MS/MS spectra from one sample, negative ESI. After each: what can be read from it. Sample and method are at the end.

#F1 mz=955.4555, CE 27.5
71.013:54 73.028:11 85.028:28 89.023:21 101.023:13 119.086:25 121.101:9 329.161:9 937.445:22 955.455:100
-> Neutral losses: H2O to 937.445.

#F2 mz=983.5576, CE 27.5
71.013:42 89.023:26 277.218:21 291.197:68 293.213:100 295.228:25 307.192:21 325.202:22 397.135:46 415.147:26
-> Ion formula probably C51H83O18-.
Annotated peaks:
415.147 C15H27O13-
397.135 C15H25O12-
325.202 C18H29O5-
307.192 C18H27O4-
295.228 C18H31O3-
293.213 C18H29O3-
291.197 C18H27O3-
277.218 C18H29O2-

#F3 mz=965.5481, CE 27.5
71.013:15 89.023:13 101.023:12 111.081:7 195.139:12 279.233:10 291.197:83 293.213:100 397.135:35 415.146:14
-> Ion formula probably C51H81O17-.
Annotated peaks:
415.146 C15H27O13-
397.135 C15H25O12-
293.213 C18H29O3-
291.197 C18H27O3-
279.233 C18H31O2-
195.139 C12H19O2-

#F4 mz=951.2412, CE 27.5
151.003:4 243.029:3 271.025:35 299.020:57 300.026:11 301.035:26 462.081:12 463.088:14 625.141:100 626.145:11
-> Ion formula probably C42H47O25-.
Annotated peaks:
625.141 C27H29O17-
463.088 C21H19O12-
462.081 C21H18O12-•
301.035 C15H9O7-

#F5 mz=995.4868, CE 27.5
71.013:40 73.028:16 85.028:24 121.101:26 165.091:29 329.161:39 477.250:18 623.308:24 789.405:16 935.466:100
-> Ion formula probably C50H75O20-.
Annotated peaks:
935.466 C48H71O18- (loss of C2H4O2)
789.405 C42H61O14-
623.308 C32H47O12-
477.250 C26H37O8-
329.161 C16H25O7-
165.091 C10H13O2-
121.101 C9H13-

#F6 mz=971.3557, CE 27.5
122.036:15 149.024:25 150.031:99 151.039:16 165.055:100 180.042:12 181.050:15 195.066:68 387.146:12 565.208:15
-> Low-mass fragments fit 150.031 C6H4N3O2-, 122.036 C5H4N3O-.

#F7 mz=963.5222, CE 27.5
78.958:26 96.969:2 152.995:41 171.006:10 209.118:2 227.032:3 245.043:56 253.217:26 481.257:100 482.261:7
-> Ion formula probably C44H85O18P2-. Class: Glycerophospholipids.
Annotated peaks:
481.257 C22H42O9P-
253.217 C16H29O2-
245.043 C6H14O8P-
171.006 C3H8O6P-
152.995 C3H6O5P-

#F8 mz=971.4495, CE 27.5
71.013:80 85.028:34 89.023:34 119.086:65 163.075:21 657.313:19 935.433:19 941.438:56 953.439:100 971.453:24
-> Neutral losses: H2O to 953.439, CH2O to 941.438.

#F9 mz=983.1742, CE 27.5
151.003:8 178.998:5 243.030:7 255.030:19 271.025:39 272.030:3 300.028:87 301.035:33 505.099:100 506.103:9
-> Ion formula probably C44H39O26-. Class: Flavonoids.
Annotated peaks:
505.099 C23H21O13-
301.035 C15H9O7-
300.028 C15H8O7-•
243.030 C13H7O5-

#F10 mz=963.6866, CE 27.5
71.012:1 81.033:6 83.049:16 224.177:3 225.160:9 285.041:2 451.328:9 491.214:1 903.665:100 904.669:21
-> [M+CH3COO]- of C48H88N8O8; best candidate, uncertain: O=C1CCCCC(=O)NCCCCCCNC(=O)CCCCC(=O)NCCCCCCNC(=O)CCCCC(=O)NCCCCCCNC(=O)CCCCC(=O)NCCCCCCN1.
Chance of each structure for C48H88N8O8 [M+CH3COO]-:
O=C1CCCCC(=O)NCCCCCCNC(=O)CCCCC(=O)NCCCCCCNC(=O)CCCCC(=O)NCCCCCCNC(=O)CCCCC(=O)NCCCCCCN1 0.68
something else 0.32
Annotated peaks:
903.665 C48H87N8O8- (loss of C2H4O2)
225.160 C12H21N2O2-

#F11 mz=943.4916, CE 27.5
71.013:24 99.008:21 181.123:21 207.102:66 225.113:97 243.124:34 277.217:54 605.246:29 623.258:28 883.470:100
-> Ion formula probably C47H75O19-.
Annotated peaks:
883.470 C45H71O17- (loss of C2H4O2)
605.246 C27H41O15-
277.217 C18H29O2-
243.124 C12H19O5-
225.113 C12H17O4-
207.102 C12H15O3-
181.123 C11H17O2-

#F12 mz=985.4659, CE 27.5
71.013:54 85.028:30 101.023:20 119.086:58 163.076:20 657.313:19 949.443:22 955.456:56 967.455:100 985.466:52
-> Neutral losses: H2O to 967.455, CH2O to 955.456.

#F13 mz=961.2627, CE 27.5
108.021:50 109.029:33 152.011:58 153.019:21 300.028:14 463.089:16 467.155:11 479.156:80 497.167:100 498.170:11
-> Ion formula probably C44H49O24-.
Annotated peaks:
497.167 C23H29O12-
479.156 C23H27O11-
467.155 C22H27O11-
463.089 C21H19O12-
300.028 C15H8O7-•
153.019 C7H5O4-
152.011 C7H4O4-•

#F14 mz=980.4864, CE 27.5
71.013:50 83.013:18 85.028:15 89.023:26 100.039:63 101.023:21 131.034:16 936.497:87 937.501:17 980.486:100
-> Neutral losses: CO2 to 936.497.

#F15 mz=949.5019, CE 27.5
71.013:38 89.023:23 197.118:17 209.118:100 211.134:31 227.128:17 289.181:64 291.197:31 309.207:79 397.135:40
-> Ion formula probably C46H77O20-.
Annotated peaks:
397.135 C15H25O12-
309.207 C18H29O4-
291.197 C18H27O3-
289.181 C18H25O3-
227.128 C12H19O4-
211.134 C12H19O3-
209.118 C12H17O3-
197.118 C11H17O3-

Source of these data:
Study organism: Albizia julibrissin
Instrument: Q Exactive
Study: Reference metabolome of Albizia julibrissin, several tissues, redundant spectra removed
